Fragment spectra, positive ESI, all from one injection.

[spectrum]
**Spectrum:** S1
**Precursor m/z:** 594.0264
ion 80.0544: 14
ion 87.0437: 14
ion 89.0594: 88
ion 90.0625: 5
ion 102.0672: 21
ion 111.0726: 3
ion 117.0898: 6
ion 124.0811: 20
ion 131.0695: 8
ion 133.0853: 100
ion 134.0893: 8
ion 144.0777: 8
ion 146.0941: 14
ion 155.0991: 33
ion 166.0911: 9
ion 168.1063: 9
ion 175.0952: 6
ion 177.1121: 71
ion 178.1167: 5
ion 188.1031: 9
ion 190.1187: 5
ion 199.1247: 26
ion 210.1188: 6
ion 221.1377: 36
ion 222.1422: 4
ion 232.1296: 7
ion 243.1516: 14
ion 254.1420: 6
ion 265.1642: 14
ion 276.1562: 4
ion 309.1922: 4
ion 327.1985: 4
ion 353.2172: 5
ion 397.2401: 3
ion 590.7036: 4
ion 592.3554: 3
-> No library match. Formula: undetermined. By mass alone: 89.0594 C4H9O2+, 87.0437 C4H7O2+. Possible markers: 89.0594 (polyethylene glycol unit). RT 4.0 min.

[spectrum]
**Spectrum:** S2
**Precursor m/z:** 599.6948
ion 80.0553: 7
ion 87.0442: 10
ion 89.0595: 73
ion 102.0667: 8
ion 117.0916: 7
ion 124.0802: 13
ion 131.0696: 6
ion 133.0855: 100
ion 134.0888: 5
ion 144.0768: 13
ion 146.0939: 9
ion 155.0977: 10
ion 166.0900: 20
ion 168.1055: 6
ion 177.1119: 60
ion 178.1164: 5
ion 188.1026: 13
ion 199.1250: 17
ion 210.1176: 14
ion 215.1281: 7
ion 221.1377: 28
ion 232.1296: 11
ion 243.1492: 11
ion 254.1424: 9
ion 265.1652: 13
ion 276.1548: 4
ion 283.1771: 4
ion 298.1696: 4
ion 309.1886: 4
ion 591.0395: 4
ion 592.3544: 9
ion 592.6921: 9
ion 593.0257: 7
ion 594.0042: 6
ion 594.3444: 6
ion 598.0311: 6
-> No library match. Formula: undetermined. By mass alone: 117.0916 C6H13O2+, 89.0595 C4H9O2+, 87.0442 C4H7O2+. Possible markers: 89.0595 (polyethylene glycol unit). RT 4.0 min.

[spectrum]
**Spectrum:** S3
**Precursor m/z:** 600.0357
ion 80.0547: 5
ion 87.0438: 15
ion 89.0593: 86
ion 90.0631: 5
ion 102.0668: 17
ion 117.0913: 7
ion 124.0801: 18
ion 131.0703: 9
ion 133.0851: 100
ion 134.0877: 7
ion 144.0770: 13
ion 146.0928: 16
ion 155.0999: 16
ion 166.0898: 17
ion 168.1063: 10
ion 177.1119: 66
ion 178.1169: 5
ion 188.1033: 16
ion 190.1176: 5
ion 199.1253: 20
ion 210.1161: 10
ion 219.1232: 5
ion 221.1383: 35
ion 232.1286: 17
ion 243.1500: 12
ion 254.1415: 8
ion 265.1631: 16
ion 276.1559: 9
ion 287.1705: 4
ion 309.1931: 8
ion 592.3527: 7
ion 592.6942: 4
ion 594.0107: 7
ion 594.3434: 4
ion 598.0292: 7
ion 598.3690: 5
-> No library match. Formula: undetermined. By mass alone: 131.0703 C6H11O3+, 117.0913 C6H13O2+, 89.0593 C4H9O2+, 87.0438 C4H7O2+. Possible markers: 89.0593 (polyethylene glycol unit). RT 4.0 min.

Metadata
Sample origin: Homo sapiens
Instrument: maXis
Preparation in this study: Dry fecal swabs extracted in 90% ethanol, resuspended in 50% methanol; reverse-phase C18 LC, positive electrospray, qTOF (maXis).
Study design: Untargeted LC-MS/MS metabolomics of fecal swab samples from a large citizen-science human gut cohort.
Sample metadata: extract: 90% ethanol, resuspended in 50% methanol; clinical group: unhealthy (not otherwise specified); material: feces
Data set: AmericanGut3K dataset
